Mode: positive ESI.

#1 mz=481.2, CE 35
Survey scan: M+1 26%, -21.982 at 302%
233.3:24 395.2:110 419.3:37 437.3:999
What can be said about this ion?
Ion formula probably C22H34NaO10+. The call may need more than this one scan. Elutes at 35.4 min.

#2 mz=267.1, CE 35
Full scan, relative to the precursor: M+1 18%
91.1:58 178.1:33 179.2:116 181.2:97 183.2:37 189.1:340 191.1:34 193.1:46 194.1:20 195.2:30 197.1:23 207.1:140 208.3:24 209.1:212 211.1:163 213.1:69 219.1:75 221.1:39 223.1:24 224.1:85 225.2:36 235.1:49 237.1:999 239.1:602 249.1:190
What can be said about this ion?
Ion formula probably C17H15O3+. The call may need more than this one scan. Elutes at 48.8 min.

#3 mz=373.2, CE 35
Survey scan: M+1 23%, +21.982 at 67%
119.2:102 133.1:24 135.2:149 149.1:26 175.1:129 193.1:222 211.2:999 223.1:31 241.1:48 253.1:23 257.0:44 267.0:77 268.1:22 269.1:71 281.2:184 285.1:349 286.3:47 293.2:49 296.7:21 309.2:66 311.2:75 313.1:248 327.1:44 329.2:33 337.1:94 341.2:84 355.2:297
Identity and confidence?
Ion formula probably C19H33O7+. The call may need more than this one scan. Elutes at 33.9 min.

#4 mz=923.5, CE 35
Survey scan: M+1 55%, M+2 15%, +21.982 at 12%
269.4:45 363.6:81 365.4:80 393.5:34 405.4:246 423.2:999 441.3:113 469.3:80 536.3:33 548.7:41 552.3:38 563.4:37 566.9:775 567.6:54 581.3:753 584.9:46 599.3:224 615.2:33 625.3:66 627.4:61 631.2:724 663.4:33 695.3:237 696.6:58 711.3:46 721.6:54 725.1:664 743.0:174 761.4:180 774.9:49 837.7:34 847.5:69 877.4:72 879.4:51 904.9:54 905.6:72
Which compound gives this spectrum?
Ion formula probably C45H81O15P2+. The call may need more than this one scan. Elutes at 42.6 min.

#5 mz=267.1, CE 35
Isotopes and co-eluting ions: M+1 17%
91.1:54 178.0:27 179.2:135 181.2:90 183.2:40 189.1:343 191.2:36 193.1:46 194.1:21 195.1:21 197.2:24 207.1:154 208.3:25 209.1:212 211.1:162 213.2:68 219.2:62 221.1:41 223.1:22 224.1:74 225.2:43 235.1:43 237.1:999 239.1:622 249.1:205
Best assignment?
Ion formula probably C17H15O3+. The call may need more than this one scan. Elutes at 48.7 min.

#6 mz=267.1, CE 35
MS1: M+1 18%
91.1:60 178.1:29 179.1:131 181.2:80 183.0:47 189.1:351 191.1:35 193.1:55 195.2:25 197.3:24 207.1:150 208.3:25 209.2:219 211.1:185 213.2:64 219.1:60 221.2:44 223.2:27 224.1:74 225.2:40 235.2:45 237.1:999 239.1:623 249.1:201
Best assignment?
Ion formula probably C17H15O3+. The call may need more than this one scan. Elutes at 48.8 min.

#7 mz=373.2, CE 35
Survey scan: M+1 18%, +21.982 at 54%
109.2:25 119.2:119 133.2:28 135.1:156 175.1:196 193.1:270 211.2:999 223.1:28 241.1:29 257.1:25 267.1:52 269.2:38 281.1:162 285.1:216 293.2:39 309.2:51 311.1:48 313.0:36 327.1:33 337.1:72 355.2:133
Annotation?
Ion formula probably C19H33O7+. The call may need more than this one scan. Elutes at 33.9 min.

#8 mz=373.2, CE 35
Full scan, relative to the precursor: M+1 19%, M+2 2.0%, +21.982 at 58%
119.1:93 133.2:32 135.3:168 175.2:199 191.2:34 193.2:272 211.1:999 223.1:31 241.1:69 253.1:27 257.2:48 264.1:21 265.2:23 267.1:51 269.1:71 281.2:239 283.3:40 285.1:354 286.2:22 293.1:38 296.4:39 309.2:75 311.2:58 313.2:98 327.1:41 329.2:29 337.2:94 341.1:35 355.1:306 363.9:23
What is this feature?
Ion formula probably C19H33O7+. The call may need more than this one scan. Elutes at 33.9 min.

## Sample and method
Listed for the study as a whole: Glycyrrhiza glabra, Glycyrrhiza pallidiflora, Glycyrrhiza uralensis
Acquired on: LTQ-FT (Thermo Fisher Scientific)
Sample metadata: organism: Glycyrrhiza pallidiflora; tissue: leaf; isolate: KDRI2022_SE34_GP0001
Study: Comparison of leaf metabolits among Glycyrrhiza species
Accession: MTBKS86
